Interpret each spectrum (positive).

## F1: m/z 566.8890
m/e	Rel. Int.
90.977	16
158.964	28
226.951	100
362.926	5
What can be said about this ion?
Likely inorganic or metal-containing ion. Estimated probability 0.80. tR 106 s.

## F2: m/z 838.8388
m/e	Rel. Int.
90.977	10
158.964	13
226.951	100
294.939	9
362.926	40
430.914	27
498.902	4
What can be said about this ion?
Probably not a sample metabolite as such: salt cluster ion, C12H8O20F6Na11+. Estimated probability 0.89. tR 107 s.

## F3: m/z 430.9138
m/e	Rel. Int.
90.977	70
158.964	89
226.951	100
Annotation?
Likely inorganic or metal-containing ion. Estimated probability 0.80. tR 107 s.

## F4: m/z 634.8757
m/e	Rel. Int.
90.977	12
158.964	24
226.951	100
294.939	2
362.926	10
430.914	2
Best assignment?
Likely inorganic or metal-containing ion. Estimated probability 0.80. tR 107 s.

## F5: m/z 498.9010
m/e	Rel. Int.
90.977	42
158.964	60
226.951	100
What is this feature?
Probably not a sample metabolite as such: salt cluster ion, C7H3O10F6Na6+. Estimated probability 0.96. tR 107 s.

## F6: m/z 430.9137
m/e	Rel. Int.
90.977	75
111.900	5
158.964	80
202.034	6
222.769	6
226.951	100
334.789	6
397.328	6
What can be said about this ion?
Likely inorganic or metal-containing ion. Estimated probability 0.80. tR 108 s.

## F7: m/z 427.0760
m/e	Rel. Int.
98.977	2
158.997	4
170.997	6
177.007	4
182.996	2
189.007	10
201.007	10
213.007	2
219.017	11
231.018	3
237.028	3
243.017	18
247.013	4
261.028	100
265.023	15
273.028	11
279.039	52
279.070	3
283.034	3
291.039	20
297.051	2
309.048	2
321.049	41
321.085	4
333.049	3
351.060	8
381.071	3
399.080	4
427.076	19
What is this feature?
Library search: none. Candidate ion formulas, none certain: C16H21NaO10P+ (100% of fragment height). Precursor loses C6H10O5 to 265.023. tR 112 s.

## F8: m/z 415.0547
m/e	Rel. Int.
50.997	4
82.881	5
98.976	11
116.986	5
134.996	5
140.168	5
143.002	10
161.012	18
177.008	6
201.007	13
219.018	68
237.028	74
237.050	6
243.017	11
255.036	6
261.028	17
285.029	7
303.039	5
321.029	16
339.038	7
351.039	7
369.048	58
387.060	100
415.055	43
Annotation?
Likely metal adduct ion. Estimated probability 0.83. tR 167 s.

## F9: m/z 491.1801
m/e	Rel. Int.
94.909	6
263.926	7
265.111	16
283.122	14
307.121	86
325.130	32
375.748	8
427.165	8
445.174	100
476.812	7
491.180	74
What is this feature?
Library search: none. Candidate ion formulas, none certain: C19H31N4O9S+ (77% of fragment height). Precursor loses CH2O2 to 445.174. tR 206 s.

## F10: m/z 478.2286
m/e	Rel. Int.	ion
63.890	5
66.966	4
82.097	5
151.039	100	C8H7O3+
169.050	20	C8H9O4+
176.103	5
177.055	11	C10H9O3+
183.991	7
204.868	5
247.064	6
252.964	5
295.082	10
313.092	35
437.096	9
What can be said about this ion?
[M+NH4]+ of C21H32O11; a weak lead is CC(CCc1ccc(O)cc1)OC1OC(COC2OCC(O)(CO)C2O)C(O)C(O)C1O or something close to it. Class: Fatty Acyls. This scan alone may not settle the call. Estimated probability 0.59. tR 229 s.
Chance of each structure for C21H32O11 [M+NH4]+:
  CC(CCc1ccc(O)cc1)OC1OC(COC2OCC(O)(CO)C2O)C(O)C(O)C1O, p=0.59
  CC(CCc1ccc(O)cc1)OC1OC(COC2OC(CO)C(O)C2O)C(O)C(O)C1O, p=0.05
  CC(CCc1ccc(O)cc1)OC1OC(COC2OCC(O)C(O)C2O)C(O)C(O)C1O, p=0.03
  something else, p=0.33

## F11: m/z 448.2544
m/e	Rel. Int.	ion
82.876	3
105.132	2
147.081	3
149.095	3
163.112	4
165.091	14	C10H13O2+
205.122	100	C13H17O2+
217.100	2
221.894	2
223.132	11	C13H19O3+
276.231	3
351.914	3
Which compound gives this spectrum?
C21H38NO9+; most likely C21H34O9 as [M+NH4]+. No structure assigned. This scan alone may not settle the call. Estimated probability 0.90. tR 232 s.

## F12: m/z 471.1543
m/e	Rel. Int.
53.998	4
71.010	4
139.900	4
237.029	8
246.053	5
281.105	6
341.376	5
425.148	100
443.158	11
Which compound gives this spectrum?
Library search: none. Candidate ion formulas, none certain: C27H23N2O6+ (78% of fragment height). The first would be C27H22N2O6 as [M+H]+. Assuming C27H23N2O6+: peaks explained: 443.158 C26H23N2O5+, 425.148 C26H21N2O4+, 53.998 C2NO+. Precursor loses CO to 443.158, CH2O2 to 425.148. tR 233 s.

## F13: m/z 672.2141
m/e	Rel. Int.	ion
81.108	2
151.039	56	C8H7O3+
169.050	3
181.049	100	C9H9O4+
198.241	2
199.060	10	C9H11O5+
265.808	3
295.081	12	C14H15O7+
313.091	9	C14H17O8+
325.092	7	C15H17O8+
343.104	6	C15H19O9+
343.725	2
505.783	2
511.087	3
What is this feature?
[M+NH4]+ of C29H34O17; a weak lead is COc1cc2ccc1OC1OC(COC(=O)c3cc(OC)c(c(OC)c3)OC3OC(COC2=O)C(O)C(O)C3O)C(O)C(O)C1O or something close to it. Class: Tannins. Estimated probability 0.57. tR 245 s.
Chance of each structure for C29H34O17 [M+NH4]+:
  COc1cc2ccc1OC1OC(COC(=O)c3cc(OC)c(c(OC)c3)OC3OC(COC2=O)C(O)C(O)C3O)C(O)C(O)C1O, p=0.57
  something else, p=0.43

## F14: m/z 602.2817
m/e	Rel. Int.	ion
57.079	3
78.913	3
82.892	3
95.103	3
109.118	3
161.060	4
163.075	22	C10H11O2+
163.961	4
167.070	100	C9H11O3+
176.828	3
179.070	7	C10H11O3+
181.086	5	C10H13O3+
187.076	4	C12H11O2+
193.086	31	C11H13O3+
219.101	6	C13H15O3+
233.117	8	C14H17O3+
237.111	5	C13H17O4+
249.111	4	C14H17O4+
323.127	7	C20H19O4+
323.309	4
355.153	29
387.180	20
400.190	4
405.190	45	C22H29O7+
425.755	5
478.324	5
Annotation?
[M+NH4]+ of C28H40O13; a weak lead is COc1cc(CC(CO)C(COC2OC(CO)C(O)C(O)C2O)Cc2cc(OC)c(O)c(OC)c2)cc(OC)c1O or something close to it. Class: Lignan glycosides. Estimated probability 0.51. tR 252 s.
Chance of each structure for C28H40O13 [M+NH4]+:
  COc1cc(CC(CO)C(COC2OC(CO)C(O)C(O)C2O)Cc2cc(OC)c(O)c(OC)c2)cc(OC)c1O, p=0.23
  COCC(Cc1cc(OC)c(O)c(OC)c1)C(COC1OC(CO)C(O)C(O)C1O)Cc1cc(O)c(O)c(OC)c1, p=0.04
  COc1cc(CC(CO)C(CO)Cc2cc(OC)c(OC3OC(CO)C(O)C(O)C3O)c(OC)c2)cc(OC)c1O, p=0.03
  something else, p=0.70

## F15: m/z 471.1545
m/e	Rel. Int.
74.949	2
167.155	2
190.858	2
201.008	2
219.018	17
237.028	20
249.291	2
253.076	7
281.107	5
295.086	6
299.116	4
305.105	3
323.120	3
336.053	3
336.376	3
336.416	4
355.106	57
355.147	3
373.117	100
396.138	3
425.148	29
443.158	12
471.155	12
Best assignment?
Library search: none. Candidate ion formulas, none certain: C19H27N4O8S+ (83% of fragment height). Precursor loses CH2O2 to 425.148. tR 255 s.

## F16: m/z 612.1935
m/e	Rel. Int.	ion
63.964	3
86.911	3
111.986	3
121.029	52	C7H5O2+
129.133	3
151.039	100	C8H7O3+
169.050	12	C8H9O4+
265.070	16	C13H13O6+
283.082	6	C13H15O7+
295.081	11	C14H15O7+
313.092	10	C14H17O8+
596.530	4
Annotation?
Likely COc1cc2ccc1OC1OC(COC(=O)c3ccc(cc3)OC3OC(COC2=O)C(O)C(O)C3O)C(O)C(O)C1O or a close isomer (C27H30O15, [M+NH4]+). Class: Tannins. Estimated probability 0.70. tR 257 s.
Chance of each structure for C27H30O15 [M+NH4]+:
  COc1cc2ccc1OC1OC(COC(=O)c3ccc(cc3)OC3OC(COC2=O)C(O)C(O)C3O)C(O)C(O)C1O, p=0.70
  something else, p=0.30

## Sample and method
Species: Haworthia cooperi
Mass spectrometer: Orbitrap Fusion
Material: leaf
Setting: botanical garden, adult live plants
Study: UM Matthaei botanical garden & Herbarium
